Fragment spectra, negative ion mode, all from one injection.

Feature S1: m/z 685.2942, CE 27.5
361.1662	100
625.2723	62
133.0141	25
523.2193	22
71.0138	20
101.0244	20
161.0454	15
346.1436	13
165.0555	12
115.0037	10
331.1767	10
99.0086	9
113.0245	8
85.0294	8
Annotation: Candidate ion formulas, none certain: C29H49O18- (96% of fragment height). Precursor loses C2H4O2 to 625.2723. Small ions: 115.0037 C4H3O4-, 113.0245 C5H5O3-, 101.0244 C4H5O3-, 99.0086 C4H3O3-, 71.0138 C3H3O2-.

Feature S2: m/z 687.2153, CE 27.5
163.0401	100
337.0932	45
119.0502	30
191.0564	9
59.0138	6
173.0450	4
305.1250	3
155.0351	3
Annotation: Best ion formula, uncertain: C30H39O18-.

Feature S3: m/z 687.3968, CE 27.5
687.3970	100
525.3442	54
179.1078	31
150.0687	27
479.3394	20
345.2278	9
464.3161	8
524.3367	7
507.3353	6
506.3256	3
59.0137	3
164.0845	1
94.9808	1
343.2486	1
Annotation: Precursor loses C6H10O5 to 525.3442, C6H12O6 to 507.3353. Small ions: 59.0137 C2H3O2-.

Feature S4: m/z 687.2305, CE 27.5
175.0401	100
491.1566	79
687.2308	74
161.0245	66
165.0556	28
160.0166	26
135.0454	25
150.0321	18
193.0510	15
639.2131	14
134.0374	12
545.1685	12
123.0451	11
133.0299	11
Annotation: Candidate ion formulas, none certain: C34H39O15- (96% of fragment height). The first would be C34H40O15 as [M-H]-. Small ions: 123.0451 C7H7O2-.

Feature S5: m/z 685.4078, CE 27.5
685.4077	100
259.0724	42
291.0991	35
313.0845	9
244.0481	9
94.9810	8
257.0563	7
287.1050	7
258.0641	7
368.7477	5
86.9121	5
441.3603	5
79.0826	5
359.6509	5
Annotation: Candidate ion formulas, none certain: C39H61N2O4S2- (71% of fragment height); C38H57N2O9- (64% of fragment height).

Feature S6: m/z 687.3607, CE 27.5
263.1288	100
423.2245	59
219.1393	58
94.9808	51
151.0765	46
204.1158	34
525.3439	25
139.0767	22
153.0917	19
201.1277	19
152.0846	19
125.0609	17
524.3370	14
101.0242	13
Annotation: Best ion formula, uncertain: C34H55O14-.

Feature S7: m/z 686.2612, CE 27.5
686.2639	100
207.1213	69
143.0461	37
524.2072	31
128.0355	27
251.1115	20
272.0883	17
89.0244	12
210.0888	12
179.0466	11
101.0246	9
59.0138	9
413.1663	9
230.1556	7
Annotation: Precursor loses C6H10O5 to 524.2072. Small ions: 143.0461 C5H7N2O3-, 128.0355 C5H6NO3-, 101.0246 C4H5O3-, 89.0244 C3H5O3-, 59.0138 C2H3O2-.

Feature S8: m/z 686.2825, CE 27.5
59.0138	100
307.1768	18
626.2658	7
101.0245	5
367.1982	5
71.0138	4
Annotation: Candidate ion formulas, none certain: C35H44NO13- (82% of fragment height). The first would be C35H45NO13 as [M-H]-. Small ions: 101.0245 C4H5O3-, 59.0138 C2H3O2-.

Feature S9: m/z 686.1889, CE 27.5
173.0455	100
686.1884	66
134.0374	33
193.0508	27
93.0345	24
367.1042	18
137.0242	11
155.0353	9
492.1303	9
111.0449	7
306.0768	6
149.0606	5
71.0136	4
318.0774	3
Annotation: Candidate ion formulas, none certain: C36H32NO13- (100% of fragment height). Small ions: 155.0353 C7H7O4-, 111.0449 C6H7O2-, 93.0345 C6H5O-.

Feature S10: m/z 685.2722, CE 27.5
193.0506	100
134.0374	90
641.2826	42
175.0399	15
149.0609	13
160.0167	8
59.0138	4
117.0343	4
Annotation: Best ion formula, uncertain: C32H45O16-.

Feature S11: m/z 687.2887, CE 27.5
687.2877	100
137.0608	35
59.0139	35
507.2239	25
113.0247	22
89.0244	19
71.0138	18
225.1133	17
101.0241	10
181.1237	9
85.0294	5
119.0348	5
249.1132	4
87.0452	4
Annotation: Best ion formula, uncertain: C32H47O16-.

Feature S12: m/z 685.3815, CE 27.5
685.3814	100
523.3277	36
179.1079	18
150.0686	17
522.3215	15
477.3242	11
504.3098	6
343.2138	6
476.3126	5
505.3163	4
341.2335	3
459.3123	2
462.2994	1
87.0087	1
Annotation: Best ion formula, uncertain: C35H57O13-.

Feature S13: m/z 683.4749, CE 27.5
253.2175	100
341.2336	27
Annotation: Best ion formula, uncertain: C38H67O10-.

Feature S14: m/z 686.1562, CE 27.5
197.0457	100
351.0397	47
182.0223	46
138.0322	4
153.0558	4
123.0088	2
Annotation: Candidate ion formulas, none certain: C28H32NO19- (100% of fragment height). The first would be C28H33NO19 as [M-H]-.

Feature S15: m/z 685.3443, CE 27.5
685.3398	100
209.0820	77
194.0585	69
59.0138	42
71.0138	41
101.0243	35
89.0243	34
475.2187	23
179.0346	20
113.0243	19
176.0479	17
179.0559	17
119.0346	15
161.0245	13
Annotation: Candidate ion formulas, none certain: C34H53O14- (100% of fragment height). Small ions: 113.0243 C5H5O3-, 101.0243 C4H5O3-, 89.0243 C3H5O3-, 71.0138 C3H3O2-, 59.0138 C2H3O2-.

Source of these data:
Organism listed for the study: Coptis chinensis
Acquired on: Q Exactive
Data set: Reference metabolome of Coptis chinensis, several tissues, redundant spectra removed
